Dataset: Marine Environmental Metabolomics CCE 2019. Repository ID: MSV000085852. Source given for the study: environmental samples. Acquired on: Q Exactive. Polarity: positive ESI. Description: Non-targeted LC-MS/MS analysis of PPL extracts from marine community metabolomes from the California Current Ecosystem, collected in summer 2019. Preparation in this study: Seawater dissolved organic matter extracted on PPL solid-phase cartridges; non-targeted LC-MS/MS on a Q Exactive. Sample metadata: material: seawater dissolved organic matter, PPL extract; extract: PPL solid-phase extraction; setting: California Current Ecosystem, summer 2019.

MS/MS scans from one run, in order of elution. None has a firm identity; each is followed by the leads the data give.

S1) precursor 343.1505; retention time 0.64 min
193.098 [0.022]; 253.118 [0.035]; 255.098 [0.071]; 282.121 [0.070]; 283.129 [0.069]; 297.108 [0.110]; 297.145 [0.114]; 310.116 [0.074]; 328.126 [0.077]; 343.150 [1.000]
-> Ion C15H23N2O7+, likely [M+H]+ of C15H22N2O7; structure open.

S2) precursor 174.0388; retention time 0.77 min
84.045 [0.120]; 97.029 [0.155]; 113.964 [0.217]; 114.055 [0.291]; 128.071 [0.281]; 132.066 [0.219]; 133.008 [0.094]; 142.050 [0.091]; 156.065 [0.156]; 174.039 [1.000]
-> Composition C5H5N5NaO+; not identified further. This ion alone may not settle the call.

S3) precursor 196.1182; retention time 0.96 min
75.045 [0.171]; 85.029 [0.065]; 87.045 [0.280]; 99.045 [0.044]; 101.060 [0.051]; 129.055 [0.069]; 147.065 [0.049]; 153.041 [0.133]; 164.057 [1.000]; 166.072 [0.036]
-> Ion C7H18NO5+, likely [M+NH4]+ of C7H14O5; structure open. Some main peaks are unassigned, so the spectrum may be mixed.

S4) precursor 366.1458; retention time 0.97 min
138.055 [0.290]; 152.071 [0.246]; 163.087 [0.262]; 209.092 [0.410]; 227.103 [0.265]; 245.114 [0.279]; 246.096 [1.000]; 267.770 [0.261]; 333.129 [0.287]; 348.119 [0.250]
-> Fragments with one fitting formula: 152.071 C8H10NO2+.

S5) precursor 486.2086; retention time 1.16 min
163.087 [0.201] C9H11N2O+; 208.085 [0.143] C10H12N2O3+•; 223.108 [1.000] C11H15N2O3+; 238.107 [0.112]; 241.119 [0.112] C11H17N2O4+; 259.129 [0.138] C11H19N2O5+; 418.160 [0.165] C17H26N2O10+•; 451.092 [0.183]; 468.199 [0.456] C21H30N3O9+ (H2O lost); 486.216 [0.410] C21H32N3O10+ (precursor)
-> Best ion formula, uncertain: C21H32N3O10+.

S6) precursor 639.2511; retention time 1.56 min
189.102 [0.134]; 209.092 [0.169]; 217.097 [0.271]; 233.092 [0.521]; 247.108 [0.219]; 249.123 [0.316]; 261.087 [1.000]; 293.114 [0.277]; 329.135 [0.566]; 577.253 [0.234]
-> No annotation.

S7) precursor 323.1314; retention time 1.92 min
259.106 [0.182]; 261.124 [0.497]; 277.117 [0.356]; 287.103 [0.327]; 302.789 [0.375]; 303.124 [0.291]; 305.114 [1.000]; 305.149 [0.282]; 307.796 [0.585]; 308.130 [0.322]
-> Not annotated.

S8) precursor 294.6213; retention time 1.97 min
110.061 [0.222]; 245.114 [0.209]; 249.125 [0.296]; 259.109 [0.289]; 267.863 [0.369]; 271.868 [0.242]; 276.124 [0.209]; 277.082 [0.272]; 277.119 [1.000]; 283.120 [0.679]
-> No confident match or formula.

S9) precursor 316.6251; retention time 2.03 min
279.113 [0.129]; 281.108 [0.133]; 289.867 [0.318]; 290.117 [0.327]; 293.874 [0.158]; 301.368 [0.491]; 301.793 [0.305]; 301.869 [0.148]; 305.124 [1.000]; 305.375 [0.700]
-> No annotation.

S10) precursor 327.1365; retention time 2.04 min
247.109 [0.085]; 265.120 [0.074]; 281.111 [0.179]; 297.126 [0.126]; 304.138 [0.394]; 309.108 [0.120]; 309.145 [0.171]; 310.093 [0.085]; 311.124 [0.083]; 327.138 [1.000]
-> Best ion formula, uncertain: C15H21N2O6+. What was isolated is the M+2 isotope of that ion.

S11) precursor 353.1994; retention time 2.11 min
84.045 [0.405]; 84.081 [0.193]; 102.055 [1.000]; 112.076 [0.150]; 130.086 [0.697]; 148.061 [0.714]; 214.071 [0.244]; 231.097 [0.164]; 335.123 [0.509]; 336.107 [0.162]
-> Fragments with one fitting formula: 130.086 C6H12NO2+, 112.076 C6H10NO+, 102.055 C4H8NO2+, 84.081 C5H10N+, 84.045 C4H6NO+.

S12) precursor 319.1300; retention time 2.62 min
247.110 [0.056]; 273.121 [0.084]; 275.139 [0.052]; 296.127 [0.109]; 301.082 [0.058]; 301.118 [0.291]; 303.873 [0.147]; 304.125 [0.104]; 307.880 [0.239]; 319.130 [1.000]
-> No confident match or formula.

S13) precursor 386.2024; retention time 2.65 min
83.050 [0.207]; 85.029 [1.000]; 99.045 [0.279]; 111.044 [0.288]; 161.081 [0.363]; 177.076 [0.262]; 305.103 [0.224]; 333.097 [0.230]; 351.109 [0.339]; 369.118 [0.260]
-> Fragments with one fitting formula: 111.044 C6H7O2+, 99.045 C5H7O2+, 85.029 C4H5O2+, 83.050 C5H7O+.

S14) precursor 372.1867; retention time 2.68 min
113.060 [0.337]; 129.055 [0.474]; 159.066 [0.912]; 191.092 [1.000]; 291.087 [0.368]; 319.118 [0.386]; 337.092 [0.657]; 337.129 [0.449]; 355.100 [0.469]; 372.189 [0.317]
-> Best ion formula, uncertain: C14H30NO10+. This scan alone may not settle the call.

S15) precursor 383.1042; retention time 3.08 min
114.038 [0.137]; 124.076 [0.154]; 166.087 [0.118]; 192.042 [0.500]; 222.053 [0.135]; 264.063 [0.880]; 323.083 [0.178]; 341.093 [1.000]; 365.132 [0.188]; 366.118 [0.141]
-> Ranked ion formulas (unconfirmed): C18H18F3N2O2S+, score 0.18. Precursor loses C2H4O2 to 323.083. Fragments with one fitting formula: 124.076 C7H10NO+.

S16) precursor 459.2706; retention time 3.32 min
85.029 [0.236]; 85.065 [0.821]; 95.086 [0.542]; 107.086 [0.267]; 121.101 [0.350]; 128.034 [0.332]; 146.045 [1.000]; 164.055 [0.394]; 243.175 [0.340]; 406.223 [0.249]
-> Fragments with one fitting formula: 128.034 C5H6NO3+, 121.101 C9H13+, 107.086 C8H11+, 95.086 C7H11+, 85.065 C5H9O+, 85.029 C4H5O2+.

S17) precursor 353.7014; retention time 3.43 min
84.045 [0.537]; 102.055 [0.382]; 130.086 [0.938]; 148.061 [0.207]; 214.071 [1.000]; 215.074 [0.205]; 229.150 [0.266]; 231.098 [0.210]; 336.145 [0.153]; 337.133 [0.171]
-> Fragments with one fitting formula: 130.086 C6H12NO2+, 102.055 C4H8NO2+, 84.045 C4H6NO+.

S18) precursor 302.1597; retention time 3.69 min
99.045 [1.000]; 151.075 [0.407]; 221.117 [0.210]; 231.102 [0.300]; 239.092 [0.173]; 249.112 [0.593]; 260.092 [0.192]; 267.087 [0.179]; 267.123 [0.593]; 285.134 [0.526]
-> Ranked ion formulas (unconfirmed): C14H24NO6+, score 0.80. If C14H24NO6+: fragments: 285.134 C14H21O6+, 267.123 C14H19O5+, 249.112 C14H17O4+, 239.092 C12H15O5+, 231.102 C14H15O3+, 151.075 C9H11O2+, 99.045 C5H7O2+. Precursor loses NH3 to 285.134, H2O + NH3 to 267.123.

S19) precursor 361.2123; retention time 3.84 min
105.070 [0.136] C8H9+; 118.050 [0.062] C4H8NO3+; 130.086 [0.073] C6H12NO2+; 145.102 [0.063]; 157.101 [0.066] C12H13+; 208.097 [0.183] C11H14NO3+; 317.186 [0.221]; 326.131 [0.092]; 343.200 [0.095]; 361.215 [1.000] C20H29N2O4+ (precursor)
-> Ion C20H29N2O4+, likely [M+H]+ of C20H28N2O4; structure open.

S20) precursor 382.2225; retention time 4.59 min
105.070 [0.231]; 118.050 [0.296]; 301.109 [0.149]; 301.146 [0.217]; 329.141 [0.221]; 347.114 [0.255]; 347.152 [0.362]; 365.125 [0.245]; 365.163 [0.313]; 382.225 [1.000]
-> Fragments with one fitting formula: 118.050 C4H8NO3+, 105.070 C8H9+.

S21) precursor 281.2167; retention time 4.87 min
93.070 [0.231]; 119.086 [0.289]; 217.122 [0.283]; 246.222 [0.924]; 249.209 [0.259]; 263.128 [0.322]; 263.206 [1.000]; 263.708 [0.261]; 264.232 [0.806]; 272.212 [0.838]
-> Precursor loses H2O to 263.206.

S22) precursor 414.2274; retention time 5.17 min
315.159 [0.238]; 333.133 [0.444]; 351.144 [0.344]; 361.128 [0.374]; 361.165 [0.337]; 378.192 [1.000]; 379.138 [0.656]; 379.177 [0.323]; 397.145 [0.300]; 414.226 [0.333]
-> No confident match or formula.

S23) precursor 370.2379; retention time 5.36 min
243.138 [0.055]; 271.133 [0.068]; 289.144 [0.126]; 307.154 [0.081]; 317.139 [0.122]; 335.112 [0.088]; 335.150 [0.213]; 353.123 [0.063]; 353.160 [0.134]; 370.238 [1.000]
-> Best ion formula, uncertain: C23H32NO3+.

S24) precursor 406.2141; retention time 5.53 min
91.055 [0.117] C7H7+; 93.070 [0.059] C7H9+; 113.016 [0.048] C6H6Cl+; 119.086 [0.166] C9H11+; 136.112 [0.043] C9H14N+; 216.138 [0.070]; 371.147 [0.060]; 388.205 [0.750] C23H31ClNO2+ (H2O lost); 389.159 [0.066]; 406.216 [1.000] C23H33ClNO3+ (precursor)
-> Ion C23H33ClNO3+, likely [M+H]+ of C23H32ClNO3; structure open.
Ranked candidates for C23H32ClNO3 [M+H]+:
  halichlorine, CC1C=CC(O)C=C(Cl)CCOC(=O)C2=CCC3CCCC4(CCCC14)N3C2 19%
  none of these 81%

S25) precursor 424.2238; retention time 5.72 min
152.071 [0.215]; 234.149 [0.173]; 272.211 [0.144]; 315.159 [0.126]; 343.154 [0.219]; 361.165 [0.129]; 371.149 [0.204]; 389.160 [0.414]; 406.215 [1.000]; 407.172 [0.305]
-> Precursor loses H2O to 406.215. Fragments with one fitting formula: 152.071 C8H10NO2+.

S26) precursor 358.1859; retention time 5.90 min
179.107 [0.311] C11H15O2+; 221.117 [0.399] C13H17O3+; 259.133 [0.397] C16H19O3+ (CH9NO4 lost); 263.128 [0.332] C15H19O4+ (C2H9NO3 lost); 277.144 [0.552] C16H21O4+ (CH7NO3 lost); 295.154 [0.460]; 305.138 [0.659]; 323.112 [0.306]; 323.149 [1.000]; 341.160 [0.469] C17H25O7+ (NH3 lost)
-> Ion C17H28NO7+, likely [M+NH4]+ of C17H24O7; structure open.
Ranked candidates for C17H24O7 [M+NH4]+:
  COC(=O)CC1C(=O)OC2OC3(C)CCC4C(C)CCC1C24OO3 14%
  none of these 86%

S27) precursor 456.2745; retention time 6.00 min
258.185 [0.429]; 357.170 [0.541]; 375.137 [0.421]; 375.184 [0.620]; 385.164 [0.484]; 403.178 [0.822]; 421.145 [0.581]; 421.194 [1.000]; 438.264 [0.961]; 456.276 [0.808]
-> Composition C27H38NO5+; not identified further.

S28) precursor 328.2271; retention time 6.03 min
151.112 [0.104] C10H15O+; 179.107 [0.141] C11H15O2+; 214.159 [0.209] C15H20N+; 221.117 [0.198]; 229.183 [0.900] C16H23N+•; 239.128 [0.121]; 247.133 [0.103]; 293.138 [0.217]; 311.148 [0.161]; 328.227 [1.000] C21H30NO2+ (precursor)
-> Best ion formula, uncertain: C21H30NO2+.

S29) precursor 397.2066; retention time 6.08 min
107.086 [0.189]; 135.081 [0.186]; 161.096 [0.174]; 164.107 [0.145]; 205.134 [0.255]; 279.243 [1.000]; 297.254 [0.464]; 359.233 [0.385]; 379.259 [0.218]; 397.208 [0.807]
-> Fragments with one fitting formula: 135.081 C9H11O+, 107.086 C8H11+.

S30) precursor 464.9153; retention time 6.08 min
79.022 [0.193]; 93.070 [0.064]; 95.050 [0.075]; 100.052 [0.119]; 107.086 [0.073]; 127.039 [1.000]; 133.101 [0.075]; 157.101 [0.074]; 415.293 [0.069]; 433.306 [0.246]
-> Fragments with one fitting formula: 157.101 C12H13+, 127.039 C6H7O3+, 107.086 C8H11+, 95.050 C6H7O+, 93.070 C7H9+.

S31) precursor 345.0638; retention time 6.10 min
81.071 [0.067] C6H9+; 119.086 [0.067] C9H11+; 177.055 [0.201] C10H9O3+; 205.050 [1.000] C11H9O4+; 229.084 [0.068]; 247.096 [0.713] C14H15O4+ (H2O4S lost); 281.154 [0.072]; 299.165 [0.135]; 327.125 [0.071]; 327.161 [0.107]
-> Ion C14H17O8S+, likely [M+H]+ of C14H16O8S; structure open.

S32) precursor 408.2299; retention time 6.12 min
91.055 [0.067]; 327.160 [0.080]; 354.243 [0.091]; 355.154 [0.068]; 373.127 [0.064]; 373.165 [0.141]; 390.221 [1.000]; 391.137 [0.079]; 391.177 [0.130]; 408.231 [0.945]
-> Ranked ion formulas (unconfirmed): C23H35ClNO3+, score 0.24. Precursor loses H2O to 390.221. Fragments with one fitting formula: 91.055 C7H7+.

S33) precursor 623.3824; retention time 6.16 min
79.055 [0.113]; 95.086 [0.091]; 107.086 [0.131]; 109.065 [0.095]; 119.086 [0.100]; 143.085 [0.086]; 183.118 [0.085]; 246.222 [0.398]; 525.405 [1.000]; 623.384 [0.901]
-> Fragments with one fitting formula: 119.086 C9H11+, 109.065 C7H9O+, 107.086 C8H11+, 95.086 C7H11+, 79.055 C6H7+.

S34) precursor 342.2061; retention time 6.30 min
124.076 [0.195] C7H10NO+; 179.107 [0.213] C11H15O2+; 221.117 [0.255] C13H17O3+; 261.150 [0.266] C16H21O3+ (C5H7N lost); 279.160 [0.182]; 289.145 [0.239]; 307.156 [0.427]; 325.129 [0.175]; 325.166 [0.319]; 342.208 [1.000] C21H28NO3+ (precursor)
-> Best ion formula, uncertain: C21H28NO3+.
